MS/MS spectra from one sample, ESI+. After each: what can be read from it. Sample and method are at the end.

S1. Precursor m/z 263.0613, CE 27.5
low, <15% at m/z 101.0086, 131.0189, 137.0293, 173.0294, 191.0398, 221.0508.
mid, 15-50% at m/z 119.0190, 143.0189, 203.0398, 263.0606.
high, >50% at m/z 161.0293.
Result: Mass differences fit C2H4O2 to 203.0398, C6H10O5 to 101.0086.

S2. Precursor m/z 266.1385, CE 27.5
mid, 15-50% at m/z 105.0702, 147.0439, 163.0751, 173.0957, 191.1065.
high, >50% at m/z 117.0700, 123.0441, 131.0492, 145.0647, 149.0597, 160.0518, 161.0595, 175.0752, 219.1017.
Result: Likely formula C14H16O4 ([M+NH4]+, ion C14H20NO4+). Confidence 0.90.
Peaks: m/z 105.0702 C8H9+ | m/z 117.0700 C9H9+ | m/z 123.0441 C7H7O2+ | m/z 131.0492 C9H7O+ | m/z 145.0647 C10H9O+ | m/z 147.0439 C9H7O2+ | m/z 149.0597 C9H9O2+ | m/z 160.0518 C10H8O2+• | m/z 161.0595 C10H9O2+ | m/z 163.0751 C10H11O2+ | m/z 173.0957 C12H13O+ (loss of C2H7NO3) | m/z 175.0752 C11H11O2+ (loss of C3H9NO2) | m/z 191.1065 C12H15O2+ (loss of C2H5NO2) | m/z 219.1017 C13H15O3+ (loss of CH5NO)

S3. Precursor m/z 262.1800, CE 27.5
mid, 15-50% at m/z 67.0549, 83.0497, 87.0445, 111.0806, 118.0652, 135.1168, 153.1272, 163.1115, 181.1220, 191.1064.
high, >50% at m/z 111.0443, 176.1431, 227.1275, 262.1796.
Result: Ion formula probably C16H24NO2+. Confidence 0.84.
Peaks: m/z 67.0549 C5H7+ | m/z 83.0497 C5H7O+ | m/z 87.0445 C4H7O2+ | m/z 111.0443 C6H7O2+ | m/z 111.0806 C7H11O+ | m/z 118.0652 C8H8N+ | m/z 135.1168 C10H15+ | m/z 153.1272 C10H17O+ | m/z 163.1115 C11H15O+ (loss of C5H9NO) | m/z 176.1431 C12H18N+ (loss of C4H6O2) | m/z 181.1220 C11H17O2+ (loss of C5H7N) | m/z 191.1064 C12H15O2+ (loss of C4H9N) | m/z 262.1796 precursor

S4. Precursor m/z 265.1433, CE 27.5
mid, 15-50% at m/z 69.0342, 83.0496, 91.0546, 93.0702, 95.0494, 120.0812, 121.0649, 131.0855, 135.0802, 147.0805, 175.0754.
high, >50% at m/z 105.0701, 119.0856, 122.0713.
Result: Mass differences fit C6H10O4 to 119.0856. By mass alone: 131.0855 C10H11+, 122.0713 C6H8N3+, 121.0649 C8H9O+, 120.0812 C8H10N+, 119.0856 C9H11+, 105.0701 C8H9+, 95.0494 C6H7O+, 93.0702 C7H9+, 91.0546 C7H7+, 83.0496 C5H7O+, 69.0342 C4H5O+.

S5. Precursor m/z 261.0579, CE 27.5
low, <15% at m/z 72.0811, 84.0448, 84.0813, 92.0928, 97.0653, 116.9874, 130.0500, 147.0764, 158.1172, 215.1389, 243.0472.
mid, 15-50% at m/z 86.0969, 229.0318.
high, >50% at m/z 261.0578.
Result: Mass differences fit H2O to 243.0472, CH4O to 229.0318. By mass alone: 130.0500 C5H8NO3+, 97.0653 C6H9O+, 84.0448 C4H6NO+.

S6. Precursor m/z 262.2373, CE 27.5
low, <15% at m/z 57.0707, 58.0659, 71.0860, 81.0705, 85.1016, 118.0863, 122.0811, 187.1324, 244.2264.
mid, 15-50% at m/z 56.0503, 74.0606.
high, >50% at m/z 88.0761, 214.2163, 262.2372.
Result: Tentatively N,N-bis(2-hydroxyethyl)decan-1-amine oxide, CCCCCCCCCC[N+]([O-])(CCO)CCO or a related isomer (C14H31NO3, [M+H]+). Confidence 0.63.
Peaks: m/z 56.0503 C3H6N+ | m/z 57.0707 C4H9+ | m/z 58.0659 C3H8N+ | m/z 71.0860 C5H11+ | m/z 74.0606 C3H8NO+ | m/z 81.0705 C6H9+ | m/z 85.1016 C6H13+ | m/z 88.0761 C4H10NO+ | m/z 118.0863 C5H12NO2+ | m/z 122.0811 C4H12NO3+ | m/z 214.2163 C13H28NO+ (loss of CH4O2) | m/z 244.2264 C14H30NO2+ (loss of H2O) | m/z 262.2372 precursor
Structure candidates for C14H31NO3 [M+H]+, most likely first: N,N-bis(2-hydroxyethyl)decan-1-amine oxide, CCCCCCCCCC[N+]([O-])(CCO)CCO (0.63) | something else (0.37)

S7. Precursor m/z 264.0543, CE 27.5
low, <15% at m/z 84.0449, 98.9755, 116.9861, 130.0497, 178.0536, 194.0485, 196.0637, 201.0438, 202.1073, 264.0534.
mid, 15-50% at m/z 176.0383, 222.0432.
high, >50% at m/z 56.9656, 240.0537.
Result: Likely calcium adduct ion: CaC11H14NO4+. Confidence 0.88.

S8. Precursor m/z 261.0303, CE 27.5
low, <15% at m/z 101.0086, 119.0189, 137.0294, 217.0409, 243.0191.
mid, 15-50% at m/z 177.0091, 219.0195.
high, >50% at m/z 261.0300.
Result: Mass differences fit H2O to 243.0191, C2H2O to 219.0195, CO2 to 217.0409.

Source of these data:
Organism listed for the study: Cycas revoluta
Instrument: Q Exactive
Dataset: Reference metabolome of Cycas revoluta, several tissues, redundant spectra removed
